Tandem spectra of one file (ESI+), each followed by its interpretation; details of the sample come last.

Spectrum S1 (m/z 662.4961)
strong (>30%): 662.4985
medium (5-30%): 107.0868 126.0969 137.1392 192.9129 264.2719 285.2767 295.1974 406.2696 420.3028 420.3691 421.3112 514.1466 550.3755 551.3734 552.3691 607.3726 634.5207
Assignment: Tentative composition C37H69NNaO7+. Another ion of the same compound would help confirm this. Eluted at 11.0 min.

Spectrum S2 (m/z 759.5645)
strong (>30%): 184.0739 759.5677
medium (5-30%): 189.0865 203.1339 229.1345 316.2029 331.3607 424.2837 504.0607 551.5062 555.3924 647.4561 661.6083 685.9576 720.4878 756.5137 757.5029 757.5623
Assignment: Tentative composition C41H80N2O8P+. Confidence 0.58. Eluted at 10.8 min.
Peaks: 424.2837 C20H43NO6P+ | 316.2029 C16H31NO3P+ | 189.0865 C7H13N2O4+ | 184.0739 C5H15NO4P+

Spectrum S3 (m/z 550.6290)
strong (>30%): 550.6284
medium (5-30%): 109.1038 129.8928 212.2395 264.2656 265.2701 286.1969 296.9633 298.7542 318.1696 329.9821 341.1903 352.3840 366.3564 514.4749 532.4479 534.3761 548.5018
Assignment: Tentative composition C38H80N+. Some main peaks are unassigned, so the spectrum may be mixed. Eluted at 12.7 min.

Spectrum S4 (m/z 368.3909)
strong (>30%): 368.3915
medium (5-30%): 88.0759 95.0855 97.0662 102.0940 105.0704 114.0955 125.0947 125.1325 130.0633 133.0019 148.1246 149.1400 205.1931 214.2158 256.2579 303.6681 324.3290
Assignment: Tentative composition C24H50NO+. A better scan would help confirm this. Eluted at 11.8 min.

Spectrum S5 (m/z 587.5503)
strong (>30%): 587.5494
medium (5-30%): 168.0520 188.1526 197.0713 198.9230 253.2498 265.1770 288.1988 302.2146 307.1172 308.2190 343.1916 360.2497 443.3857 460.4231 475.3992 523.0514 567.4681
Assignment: Tentative composition C36H72N2NaO2+. Another ion of the same compound would help confirm this. Eluted at 11.2 min.

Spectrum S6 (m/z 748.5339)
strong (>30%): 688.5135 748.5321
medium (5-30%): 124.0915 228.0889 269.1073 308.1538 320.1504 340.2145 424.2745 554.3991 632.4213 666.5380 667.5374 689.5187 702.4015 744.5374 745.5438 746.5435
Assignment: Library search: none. No confident formula. Neutral losses: C2H4O2 to 688.5135. Eluted at 11.5 min.

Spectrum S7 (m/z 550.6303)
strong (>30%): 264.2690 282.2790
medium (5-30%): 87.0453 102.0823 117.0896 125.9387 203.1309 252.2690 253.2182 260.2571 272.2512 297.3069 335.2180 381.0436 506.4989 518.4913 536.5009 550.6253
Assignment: Tentative composition C38H80N+. Eluted at 11.8 min.

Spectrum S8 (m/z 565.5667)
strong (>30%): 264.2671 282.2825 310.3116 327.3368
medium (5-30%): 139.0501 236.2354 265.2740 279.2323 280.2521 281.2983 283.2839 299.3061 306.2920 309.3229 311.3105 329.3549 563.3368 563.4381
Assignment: Tentative composition C36H73N2O2+. Confidence 0.60. Eluted at 10.9 min.
Peaks: 329.3549 C20H45N2O+ | 327.3368 C20H43N2O+ | 310.3116 C20H40NO+ | 299.3061 C18H39N2O+ | 279.2323 C18H31O2+ | 264.2671 C18H34N+ | 236.2354 C16H30N+
Chance of each structure for C36H72N2O2 [M+H]+: N-[2-(hexadecanoylamino)ethyl]octadecanamide, CCCCCCCCCCCCCCCCCC(=O)NCCNC(=O)CCCCCCCCCCCCCCC: 0.37 | N-[4-(hexadecanoylamino)butyl]hexadecanamide, CCCCCCCCCCCCCCCC(=O)NCCCCNC(=O)CCCCCCCCCCCCCCC: 0.07 | other: 0.56

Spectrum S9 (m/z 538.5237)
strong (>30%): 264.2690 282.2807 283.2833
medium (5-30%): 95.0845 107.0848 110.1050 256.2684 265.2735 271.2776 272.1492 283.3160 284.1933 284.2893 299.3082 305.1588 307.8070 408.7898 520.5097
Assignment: Tentatively the lipid Cer 34:1;O2 (C34H67NO3, [M+H]+). Confidence 0.58. Eluted at 11.0 min.
Peaks: 520.5097 C34H66NO2+ (loss of H2O) | 282.2807 C18H36NO+ | 264.2690 C18H34N+ | 107.0848 C8H11+ | 95.0845 C7H11+

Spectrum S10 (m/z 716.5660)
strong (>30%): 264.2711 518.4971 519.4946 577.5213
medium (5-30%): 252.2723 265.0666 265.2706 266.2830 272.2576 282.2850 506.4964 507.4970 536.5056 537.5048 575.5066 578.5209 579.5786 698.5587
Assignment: Composition C40H78NO9+; not identified further. Confidence 0.97. Eluted at 10.6 min.
Peaks: 698.5587 C40H76NO8+ (loss of H2O) | 577.5213 C37H69O4+ | 575.5066 C37H67O4+ | 537.5048 C38H65O+ | 536.5056 C34H66NO3+ | 519.4946 C38H63+ | 518.4971 C34H64NO2+ | 507.4970 C37H63+ | 506.4964 C33H64NO2+ | 272.2576 C16H34NO2+ | 266.2830 C18H36N+

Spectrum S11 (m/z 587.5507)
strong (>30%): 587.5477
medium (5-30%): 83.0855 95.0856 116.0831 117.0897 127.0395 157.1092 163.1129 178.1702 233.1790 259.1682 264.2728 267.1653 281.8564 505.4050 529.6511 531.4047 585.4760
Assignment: Tentative composition C36H72N2NaO2+. Another ion of the same compound would help confirm this. Eluted at 10.7 min.

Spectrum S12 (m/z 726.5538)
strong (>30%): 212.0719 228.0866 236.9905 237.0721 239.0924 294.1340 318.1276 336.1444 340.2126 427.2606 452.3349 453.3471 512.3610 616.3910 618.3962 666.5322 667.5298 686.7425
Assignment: Tentative composition C41H76NO9+. Confidence 0.69. Eluted at 11.0 min.
Peaks: 666.5322 C39H72NO7+ (loss of C2H4O2) | 512.3610 C28H50NO7+ | 340.2126 C18H30NO5+ | 336.1444 C17H22NO6+ | 294.1340 C15H20NO5+ | 239.0924 C12H15O5+ | 228.0866 C10H14NO5+ | 212.0719 C13H10NO2+

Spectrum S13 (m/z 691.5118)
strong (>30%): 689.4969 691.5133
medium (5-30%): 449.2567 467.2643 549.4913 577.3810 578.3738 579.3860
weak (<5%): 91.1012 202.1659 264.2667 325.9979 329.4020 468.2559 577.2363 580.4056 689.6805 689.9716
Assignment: Tentative composition C39H72NaO8+. Another ion of the same compound would help confirm this. Eluted at 12.3 min.

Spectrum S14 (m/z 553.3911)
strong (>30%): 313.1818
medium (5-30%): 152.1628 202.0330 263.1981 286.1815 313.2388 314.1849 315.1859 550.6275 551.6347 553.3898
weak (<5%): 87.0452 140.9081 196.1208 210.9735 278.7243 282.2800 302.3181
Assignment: Tentatively vitamin e succinate, Cc1c(C)c2c(c(C)c1OC(=O)CCC(=O)O)CCC(C)(CCCC(C)CCCC(C)CCCC(C)C)O2 or a related isomer (C33H54O5, [M+Na]+). A better scan would help confirm this. Confidence 0.51. Eluted at 10.9 min.
Peaks: 553.3898 C33H54NaO5+ (precursor) | 313.2388 C18H33O4+ | 313.1818 C20H25O3+ | 263.1981 C15H28NaO2+ | 87.0452 C4H7O2+
Chance of each structure for C33H54O5 [M+Na]+: vitamin e succinate, Cc1c(C)c2c(c(C)c1OC(=O)CCC(=O)O)CCC(C)(CCCC(C)CCCC(C)CCCC(C)C)O2: 0.51 | other: 0.49

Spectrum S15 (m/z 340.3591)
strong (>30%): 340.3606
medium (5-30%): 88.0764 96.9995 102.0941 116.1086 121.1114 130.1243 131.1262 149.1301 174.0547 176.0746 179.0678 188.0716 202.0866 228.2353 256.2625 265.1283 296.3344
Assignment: Tentative composition C22H46NO+. A better scan would help confirm this. Eluted at 10.7 min.

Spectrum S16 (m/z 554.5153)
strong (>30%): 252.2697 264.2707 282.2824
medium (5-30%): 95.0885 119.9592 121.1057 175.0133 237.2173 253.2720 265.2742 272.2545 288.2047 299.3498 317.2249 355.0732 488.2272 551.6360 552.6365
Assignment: Probably Cer 34:1;O3, C34H67NO4, as [M+H]+. Confidence 0.75. Eluted at 11.8 min.
Peaks: 264.2707 C18H34N+ | 252.2697 C17H34N+

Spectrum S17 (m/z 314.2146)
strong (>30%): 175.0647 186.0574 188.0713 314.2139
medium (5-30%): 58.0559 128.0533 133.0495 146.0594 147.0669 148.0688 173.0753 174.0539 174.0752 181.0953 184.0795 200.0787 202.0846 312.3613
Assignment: Composition C20H28NO2+; not identified further. A better scan would help confirm this. Some main peaks are unassigned, so the spectrum may be mixed. Eluted at 11.2 min.

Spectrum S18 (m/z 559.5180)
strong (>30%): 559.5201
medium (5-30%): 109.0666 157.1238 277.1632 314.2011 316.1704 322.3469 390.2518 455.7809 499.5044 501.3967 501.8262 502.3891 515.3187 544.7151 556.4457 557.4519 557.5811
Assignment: Tentative composition C34H68N2NaO2+. Another ion of the same compound would help confirm this. Eluted at 11.0 min.

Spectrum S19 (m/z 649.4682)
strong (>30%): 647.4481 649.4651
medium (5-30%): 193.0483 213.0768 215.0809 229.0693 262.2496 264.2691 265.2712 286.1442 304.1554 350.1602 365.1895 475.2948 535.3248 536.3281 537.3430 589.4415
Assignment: Tentative composition C36H66NaO8+. Another ion of the same compound would help confirm this. Eluted at 11.1 min.

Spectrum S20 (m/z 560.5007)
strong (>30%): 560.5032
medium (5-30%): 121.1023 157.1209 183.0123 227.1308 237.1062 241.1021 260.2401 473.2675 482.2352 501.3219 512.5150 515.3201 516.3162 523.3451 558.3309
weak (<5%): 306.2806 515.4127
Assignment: Composition C34H67NNaO3+; not identified further. Another ion of the same compound would help confirm this. Eluted at 12.5 min.

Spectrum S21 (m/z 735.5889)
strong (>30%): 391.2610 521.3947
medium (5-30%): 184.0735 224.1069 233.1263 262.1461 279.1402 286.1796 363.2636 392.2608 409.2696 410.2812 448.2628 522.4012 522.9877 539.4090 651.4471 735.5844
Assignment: Tentative composition C43H79N2O7+. Confidence 0.58. Eluted at 11.8 min.
Peaks: 735.5844 C43H79N2O7+ (precursor) | 539.4090 C30H55N2O6+ | 521.3947 C30H53N2O5+ | 409.2696 C22H37N2O5+ | 392.2608 C26H34NO2+ | 363.2636 C21H35N2O3+ | 286.1796 C18H24NO2+ | 279.1402 C19H19O2+ | 224.1069 C15H14NO+
Chance of each structure for C43H78N2O7 [M+H]+: CCCCC=CCC=CC(CCCCCCC(=O)NCC(=O)NC(CO)C(=O)O)OC(=O)CCCCCCCCCCCCCCCCCCCC: 0.10 | other: 0.90

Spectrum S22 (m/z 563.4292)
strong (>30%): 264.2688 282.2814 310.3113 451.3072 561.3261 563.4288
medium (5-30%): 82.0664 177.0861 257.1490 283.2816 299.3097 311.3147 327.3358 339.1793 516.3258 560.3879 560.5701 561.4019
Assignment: Tentative composition C29H59N2O8+. A better scan would help confirm this. Eluted at 11.4 min.

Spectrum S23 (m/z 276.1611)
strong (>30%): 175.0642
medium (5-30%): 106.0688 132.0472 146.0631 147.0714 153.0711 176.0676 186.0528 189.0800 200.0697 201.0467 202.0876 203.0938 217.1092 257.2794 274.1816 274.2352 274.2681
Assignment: Tentative composition C16H22NO3+. Confidence 0.60. Eluted at 10.6 min.
Peaks: 202.0876 C12H12NO2+ (loss of C4H10O)

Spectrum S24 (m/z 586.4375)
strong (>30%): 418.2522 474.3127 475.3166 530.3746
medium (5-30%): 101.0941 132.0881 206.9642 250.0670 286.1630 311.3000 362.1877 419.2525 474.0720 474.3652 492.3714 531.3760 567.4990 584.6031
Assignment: Tentative composition C38H56N3O2+. Confidence 0.60. Eluted at 11.7 min.
Peaks: 530.3746 C34H48N3O2+ (loss of C4H8) | 474.3127 C30H40N3O2+ | 418.2522 C26H32N3O2+ | 362.1877 C22H24N3O2+

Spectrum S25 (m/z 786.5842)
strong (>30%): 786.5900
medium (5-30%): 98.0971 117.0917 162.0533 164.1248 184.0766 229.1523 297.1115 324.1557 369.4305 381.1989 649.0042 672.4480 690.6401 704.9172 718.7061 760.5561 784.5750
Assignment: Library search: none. No confident formula. Low-mass fragments fit 98.0971 C6H12N+. Eluted at 12.3 min.

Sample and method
Organism listed for the study: Homo sapiens
Mass spectrometer: maXis
Study design: Cystic fibrosis bacterial and fungal isolates were grown in artificial sputum medium in plate format and profiled by LC-MS/MS. The design is a collection of isolates with blanks and mixed-culture controls, not a designed comparison.
Preparation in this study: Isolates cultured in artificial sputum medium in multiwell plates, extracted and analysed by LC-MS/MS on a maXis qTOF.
Medium: artificial sputum medium
Material: culture
Dataset: CF Strains ASM Media
